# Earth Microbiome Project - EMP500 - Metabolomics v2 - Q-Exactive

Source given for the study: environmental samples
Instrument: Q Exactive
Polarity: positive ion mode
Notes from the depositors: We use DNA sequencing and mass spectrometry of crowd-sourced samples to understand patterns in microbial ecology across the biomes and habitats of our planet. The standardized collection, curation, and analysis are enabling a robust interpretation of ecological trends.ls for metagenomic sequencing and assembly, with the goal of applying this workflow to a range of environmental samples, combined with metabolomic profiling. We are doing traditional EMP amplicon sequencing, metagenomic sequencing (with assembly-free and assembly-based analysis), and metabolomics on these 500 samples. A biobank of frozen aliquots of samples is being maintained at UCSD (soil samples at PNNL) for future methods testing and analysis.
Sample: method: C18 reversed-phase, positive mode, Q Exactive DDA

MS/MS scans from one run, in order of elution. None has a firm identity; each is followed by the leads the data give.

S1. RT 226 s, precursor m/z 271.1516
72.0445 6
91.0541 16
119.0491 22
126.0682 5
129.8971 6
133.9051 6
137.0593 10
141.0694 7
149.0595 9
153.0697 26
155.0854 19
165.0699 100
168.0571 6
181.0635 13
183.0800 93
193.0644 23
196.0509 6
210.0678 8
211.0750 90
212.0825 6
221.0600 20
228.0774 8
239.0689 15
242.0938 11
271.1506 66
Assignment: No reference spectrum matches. Formula: undetermined. Low-mass fragments fit 155.0854 C12H11+, 141.0694 C11H9+, 91.0541 C7H7+, 72.0445 C3H6NO+. Commonly read as 91.0541 (benzyl or tropylium), though other structures fit.

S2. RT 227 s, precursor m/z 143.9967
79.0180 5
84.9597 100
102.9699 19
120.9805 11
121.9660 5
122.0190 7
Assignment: Reads as inorganic or metal-containing ion. (p = 0.80)

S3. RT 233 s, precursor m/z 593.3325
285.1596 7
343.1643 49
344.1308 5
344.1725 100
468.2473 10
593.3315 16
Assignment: Peaks explained: 468.2473 C26H34N3O5+, 343.1643 C19H23N2O4+, 285.1596 C17H21N2O2+. Ion C33H45N4O6+, likely [M+H]+ of C33H44N4O6; structure open. Likely class: Tetrapyrroles and derivatives. (p = 0.72).
Candidates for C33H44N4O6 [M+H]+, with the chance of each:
  CCC1=C(C)C(Cc2[nH]c(C=C3N=C(CC4NC(=O)C(C)C4CC)C(C)=C3CCC(=O)O)c(CCC(=O)O)c2C)NC1=O (in silico) 16%
  something else 84%

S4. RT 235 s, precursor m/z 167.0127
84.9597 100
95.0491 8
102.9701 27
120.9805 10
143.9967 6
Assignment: Reads as inorganic or metal-containing ion. (p = 0.80)

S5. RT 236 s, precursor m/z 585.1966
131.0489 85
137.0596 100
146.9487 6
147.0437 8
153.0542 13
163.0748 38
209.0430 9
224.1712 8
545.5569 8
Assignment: Fragments: 163.0748 C10H11O2+, 153.0542 C8H9O3+, 147.0437 C9H7O2+, 137.0596 C8H9O2+, 131.0489 C9H7O+. Ion formula probably C30H33O12+. (p = 0.58)

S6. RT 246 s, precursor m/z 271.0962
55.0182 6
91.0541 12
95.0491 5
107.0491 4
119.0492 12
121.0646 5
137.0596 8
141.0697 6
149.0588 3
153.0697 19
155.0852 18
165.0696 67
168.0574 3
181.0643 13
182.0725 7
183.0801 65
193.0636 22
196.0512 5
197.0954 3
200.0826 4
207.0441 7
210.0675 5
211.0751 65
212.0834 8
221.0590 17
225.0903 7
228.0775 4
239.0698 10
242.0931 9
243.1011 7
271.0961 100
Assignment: Tentatively COc1cc(C=Cc2ccc(O)c(C=O)c2)ccc1O or a related isomer (C16H14O4, [M+H]+). Likely class: Stilbenes. (p = 0.50).
Candidates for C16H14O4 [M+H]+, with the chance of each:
  COc1cc(C=Cc2ccc(O)c(C=O)c2)ccc1O 12%
  COc1cc(C=Cc2ccc(O)cc2)cc(C=O)c1O (in silico) 5%
  something else 83%

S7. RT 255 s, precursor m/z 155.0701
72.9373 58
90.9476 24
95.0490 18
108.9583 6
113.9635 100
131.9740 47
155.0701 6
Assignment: Composition C8H11O3+; not identified further. Much of the strong signal is not assigned to this ion.

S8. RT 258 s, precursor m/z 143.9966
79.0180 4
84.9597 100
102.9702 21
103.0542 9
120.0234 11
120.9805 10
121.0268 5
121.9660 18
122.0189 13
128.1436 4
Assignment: Reads as inorganic or metal-containing ion. (p = 0.80)

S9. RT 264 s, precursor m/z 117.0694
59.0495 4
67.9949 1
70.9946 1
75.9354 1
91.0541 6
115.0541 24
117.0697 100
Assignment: Composition C9H9+; not identified further. A better scan would help confirm this.

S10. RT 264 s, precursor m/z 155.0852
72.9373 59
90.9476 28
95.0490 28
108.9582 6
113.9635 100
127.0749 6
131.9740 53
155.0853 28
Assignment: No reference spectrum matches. Formula: undetermined.

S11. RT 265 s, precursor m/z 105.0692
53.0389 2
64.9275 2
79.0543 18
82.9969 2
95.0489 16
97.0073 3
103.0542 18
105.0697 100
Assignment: Peaks explained: 79.0543 C6H7+, 53.0389 C4H5+. Composition C8H9+; not identified further.

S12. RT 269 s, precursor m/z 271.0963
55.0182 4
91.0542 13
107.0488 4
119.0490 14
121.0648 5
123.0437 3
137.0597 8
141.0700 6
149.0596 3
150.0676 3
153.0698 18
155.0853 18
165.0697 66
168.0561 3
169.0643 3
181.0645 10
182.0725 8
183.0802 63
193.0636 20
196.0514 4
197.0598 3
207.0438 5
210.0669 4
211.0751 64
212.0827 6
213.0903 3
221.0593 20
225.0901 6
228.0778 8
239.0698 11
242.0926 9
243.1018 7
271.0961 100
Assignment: Fragments: 221.0593 C15H9O2+, 211.0751 C14H11O2+, 193.0636 C14H9O+, 183.0802 C13H11O+, 165.0697 C13H9+, 153.0698 C12H9+. Tentatively COc1cc(C=Cc2ccc(O)c(C=O)c2)ccc1O or a related isomer (C16H14O4, [M+H]+). Likely class: Stilbenes. (p = 0.50).
Candidates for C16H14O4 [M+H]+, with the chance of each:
  COc1cc(C=Cc2ccc(O)c(C=O)c2)ccc1O 12%
  COc1cc(C=Cc2ccc(O)cc2)cc(C=O)c1O (in silico) 5%
  something else 83%

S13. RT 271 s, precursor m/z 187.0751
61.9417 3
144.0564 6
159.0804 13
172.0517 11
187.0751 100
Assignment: Ion C12H11O2+, likely [M+H]+ of C12H10O2; structure open. (p = 0.84)

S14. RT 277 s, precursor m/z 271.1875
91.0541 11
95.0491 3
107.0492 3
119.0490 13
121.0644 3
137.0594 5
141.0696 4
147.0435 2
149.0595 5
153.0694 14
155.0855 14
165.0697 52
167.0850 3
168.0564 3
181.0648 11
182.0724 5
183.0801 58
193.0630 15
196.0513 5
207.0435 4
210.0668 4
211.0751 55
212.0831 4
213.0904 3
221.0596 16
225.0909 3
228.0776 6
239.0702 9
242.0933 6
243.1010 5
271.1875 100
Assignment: Ion formula probably C13H28NaO4+. This ion alone may not settle the call. Much of the strong signal is not assigned to this ion.

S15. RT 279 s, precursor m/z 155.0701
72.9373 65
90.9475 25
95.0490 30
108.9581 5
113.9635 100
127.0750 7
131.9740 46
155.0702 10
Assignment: Fragment formulas: 127.0750 C7H11O2+, 95.0490 C6H7O+. Composition C8H11O3+; not identified further. Much of the strong signal is not assigned to this ion.

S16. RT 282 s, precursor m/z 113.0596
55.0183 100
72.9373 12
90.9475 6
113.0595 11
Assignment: Ion C6H9O2+, likely [M+H]+ of C6H8O2; structure open. A better scan would help confirm this. (p = 0.91).
Candidates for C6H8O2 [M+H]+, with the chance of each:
  2-(Methoxymethyl)furan, COCc1ccco1 15%
  4-methoxy-4H-pyran, COC1C=COC=C1 4%
  3-methoxy-2-methylfuran, COc1ccoc1C 3%
  something else 78%
